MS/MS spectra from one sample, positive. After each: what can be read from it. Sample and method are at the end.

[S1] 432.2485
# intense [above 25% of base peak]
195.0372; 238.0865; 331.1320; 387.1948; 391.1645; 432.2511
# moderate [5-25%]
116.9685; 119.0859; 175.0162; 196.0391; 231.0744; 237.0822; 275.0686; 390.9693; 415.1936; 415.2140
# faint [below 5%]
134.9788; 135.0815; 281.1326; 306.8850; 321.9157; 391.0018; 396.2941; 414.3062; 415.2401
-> Ranked ion formulas (unconfirmed): C21H39NO6P+, score 0.16. Fragments with one fitting formula: 119.0859 C9H11+. Observed at 47 s.

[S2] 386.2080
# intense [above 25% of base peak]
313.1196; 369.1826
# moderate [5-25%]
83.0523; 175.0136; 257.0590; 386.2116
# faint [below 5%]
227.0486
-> Ion formula probably C19H33NO5P+. Observed at 51 s.
Peak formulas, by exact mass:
- 257.0590 = C11H14O5P+
- 313.1196 = C15H22O5P+ loss of C4H11N
- 369.1826 = C19H30O5P+ loss of NH3
- 386.2116 = C19H33NO5P+ (precursor)

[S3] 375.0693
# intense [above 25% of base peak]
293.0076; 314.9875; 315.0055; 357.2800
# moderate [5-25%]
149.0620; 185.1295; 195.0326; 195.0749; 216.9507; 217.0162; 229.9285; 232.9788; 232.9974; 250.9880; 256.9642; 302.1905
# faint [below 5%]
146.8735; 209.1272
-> Reads as inorganic or metal-containing ion. A better scan would help confirm this. Observed at 38 s.

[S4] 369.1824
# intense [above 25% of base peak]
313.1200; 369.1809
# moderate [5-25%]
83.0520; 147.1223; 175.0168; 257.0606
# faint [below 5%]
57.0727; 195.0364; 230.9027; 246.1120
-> Ion formula probably C21H25N2O4+. A better scan would help confirm this. Observed at 51 s.
Peak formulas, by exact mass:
- 313.1200 = C17H17N2O4+ loss of C4H8
- 369.1809 = C21H25N2O4+ (precursor)

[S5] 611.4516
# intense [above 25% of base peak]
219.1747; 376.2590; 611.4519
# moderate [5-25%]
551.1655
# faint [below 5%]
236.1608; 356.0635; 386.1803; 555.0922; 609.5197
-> Ranked ion formulas (unconfirmed): C35H63O8+, score 0.20. Observed at 37 s.

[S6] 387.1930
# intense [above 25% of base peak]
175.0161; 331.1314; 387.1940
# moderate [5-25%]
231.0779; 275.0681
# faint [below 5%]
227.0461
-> Ion formula probably C19H32O6P+. Observed at 43 s.
Peak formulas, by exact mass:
- 175.0161 = C6H8O4P+
- 231.0779 = C10H16O4P+
- 275.0681 = C11H16O6P+
- 331.1314 = C15H24O6P+ loss of C4H8
- 387.1940 = C19H32O6P+ (precursor)
Candidates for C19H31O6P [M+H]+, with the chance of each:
- CC(C)(C)c1ccc(OP2(=O)OCC(CO)(CO)CO2)c(C(C)(C)C)c1 (in silico): 18%
- something else: 82%

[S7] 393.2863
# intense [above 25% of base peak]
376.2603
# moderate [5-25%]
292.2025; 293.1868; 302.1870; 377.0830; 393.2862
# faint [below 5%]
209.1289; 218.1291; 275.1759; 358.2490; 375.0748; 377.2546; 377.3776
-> Tentatively CC(C)(C)C(=O)Nc1cc(NC(=O)C(C)(C)C)cc(NC(=O)C(C)(C)C)c1 (C21H33N3O3, [M+NH4]+). Class: Benzene and substituted derivatives. Observed at 39 s.
Peak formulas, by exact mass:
- 209.1289 = C11H17N2O2+
- 275.1759 = C16H23N2O2+
- 292.2025 = C16H26N3O2+
- 293.1868 = C16H25N2O3+
- 302.1870 = C19H26O3+•
- 376.2603 = C21H34N3O3+ loss of NH3
- 393.2862 = C21H37N4O3+ (precursor)
Candidates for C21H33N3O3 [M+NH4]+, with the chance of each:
- CC(C)(C)C(=O)Nc1cc(NC(=O)C(C)(C)C)cc(NC(=O)C(C)(C)C)c1: 64%
- N-[3,5-bis(2-methylbutanoylamino)phenyl]-2-methylbutanamide, CCC(C)C(=O)Nc1cc(NC(=O)C(C)CC)cc(NC(=O)C(C)CC)c1: 5%
- something else: 31%

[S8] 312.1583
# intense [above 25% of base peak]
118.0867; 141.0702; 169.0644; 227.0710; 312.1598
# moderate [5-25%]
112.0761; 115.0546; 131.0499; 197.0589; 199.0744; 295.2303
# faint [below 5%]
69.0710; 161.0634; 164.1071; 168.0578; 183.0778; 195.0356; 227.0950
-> [M+H]+ of C19H21NO3, probably Piperettine, O=C(C=CC=CC=Cc1ccc2c(c1)OCO2)N1CCCCC1. Observed at 48 s.
Peak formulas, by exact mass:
- 112.0761 = C6H10NO+
- 115.0546 = C9H7+
- 118.0867 = C5H12NO2+
- 131.0499 = C9H7O+
- 141.0702 = C11H9+
- 164.1071 = C10H14NO+
- 169.0644 = C12H9O+
- 197.0589 = C13H9O2+
- 199.0744 = C13H11O2+
- 227.0710 = C14H11O3+ loss of C5H11N
- 312.1598 = C19H22NO3+ (precursor)
Candidates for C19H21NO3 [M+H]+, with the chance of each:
- Piperettine, O=C(C=CC=CC=Cc1ccc2c(c1)OCO2)N1CCCCC1: 71%
- something else: 29%

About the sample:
Organism listed for the study: Homo sapiens/Rattus norvegicus
Study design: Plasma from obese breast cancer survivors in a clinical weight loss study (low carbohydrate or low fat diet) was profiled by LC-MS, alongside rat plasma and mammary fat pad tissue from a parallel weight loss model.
This injection: method: QTOF positive mode
Study: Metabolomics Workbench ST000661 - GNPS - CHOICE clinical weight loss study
